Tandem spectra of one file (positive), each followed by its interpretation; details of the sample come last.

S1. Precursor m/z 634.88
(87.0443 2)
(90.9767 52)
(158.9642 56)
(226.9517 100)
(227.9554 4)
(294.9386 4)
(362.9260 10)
Reads as inorganic or metal-containing ion. Estimated probability 0.80. Eluted at 12.5 min.

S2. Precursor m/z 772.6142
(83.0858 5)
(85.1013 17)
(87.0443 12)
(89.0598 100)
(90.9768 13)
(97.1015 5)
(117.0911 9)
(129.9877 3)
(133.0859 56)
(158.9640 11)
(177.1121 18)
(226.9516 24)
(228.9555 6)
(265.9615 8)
By mass alone: 97.1015 C7H13+, 89.0598 C4H9O2+, 87.0443 C4H7O2+, 85.1013 C6H13+, 83.0858 C6H11+. Eluted at 12.5 min.

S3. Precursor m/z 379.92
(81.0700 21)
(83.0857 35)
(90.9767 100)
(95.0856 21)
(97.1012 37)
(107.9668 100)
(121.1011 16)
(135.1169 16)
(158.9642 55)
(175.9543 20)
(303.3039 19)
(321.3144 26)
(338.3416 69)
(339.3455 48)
Reads as inorganic or metal-containing ion. This scan alone may not settle the call. Estimated probability 0.78. Eluted at 12.5 min.

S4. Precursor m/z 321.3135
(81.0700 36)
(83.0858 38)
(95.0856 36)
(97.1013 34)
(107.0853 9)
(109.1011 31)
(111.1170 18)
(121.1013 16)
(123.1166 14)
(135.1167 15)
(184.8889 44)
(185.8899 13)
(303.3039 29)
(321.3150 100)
By mass alone: 135.1167 C10H15+, 123.1166 C9H15+, 121.1013 C9H13+, 111.1170 C8H15+, 109.1011 C8H13+, 107.0853 C8H11+, 97.1013 C7H13+, 95.0856 C7H11+, 83.0858 C6H11+, 81.0700 C6H9+. Eluted at 12.5 min.

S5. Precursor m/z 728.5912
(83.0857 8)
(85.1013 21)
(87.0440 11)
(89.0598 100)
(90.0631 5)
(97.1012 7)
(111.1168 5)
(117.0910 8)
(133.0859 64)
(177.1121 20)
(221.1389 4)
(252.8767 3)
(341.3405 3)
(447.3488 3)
By mass alone: 111.1168 C8H15+, 97.1012 C7H13+, 89.0598 C4H9O2+, 87.0440 C4H7O2+, 85.1013 C6H13+, 83.0857 C6H11+. Eluted at 12.5 min.

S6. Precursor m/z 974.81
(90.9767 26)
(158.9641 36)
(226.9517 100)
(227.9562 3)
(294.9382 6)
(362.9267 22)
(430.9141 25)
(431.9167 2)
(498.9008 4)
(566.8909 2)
Likely salt cluster ion: C14H10O24F6Na13+. Estimated probability 0.88. Eluted at 12.6 min.

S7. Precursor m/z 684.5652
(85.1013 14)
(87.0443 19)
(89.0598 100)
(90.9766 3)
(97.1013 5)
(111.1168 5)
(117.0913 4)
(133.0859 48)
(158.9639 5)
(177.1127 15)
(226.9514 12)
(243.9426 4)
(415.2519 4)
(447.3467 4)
By mass alone: 89.0598 C4H9O2+, 87.0443 C4H7O2+, 85.1013 C6H13+. Eluted at 12.6 min.

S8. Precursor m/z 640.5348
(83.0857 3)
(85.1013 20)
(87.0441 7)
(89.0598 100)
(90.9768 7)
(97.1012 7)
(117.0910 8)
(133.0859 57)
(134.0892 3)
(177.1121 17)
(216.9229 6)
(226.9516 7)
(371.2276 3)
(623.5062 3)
By mass alone: 97.1012 C7H13+, 89.0598 C4H9O2+, 87.0441 C4H7O2+, 85.1013 C6H13+. Eluted at 12.6 min.

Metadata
Source given for the study: environmental samples
Acquired on: Q Exactive
Preparation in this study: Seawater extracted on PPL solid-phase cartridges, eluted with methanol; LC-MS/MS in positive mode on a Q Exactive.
Sample metadata: extract: PPL solid-phase extraction; material: seawater dissolved organic matter; method: positive mode
Title: Marine DOM Hawaii K-Bay Survey
Keywords: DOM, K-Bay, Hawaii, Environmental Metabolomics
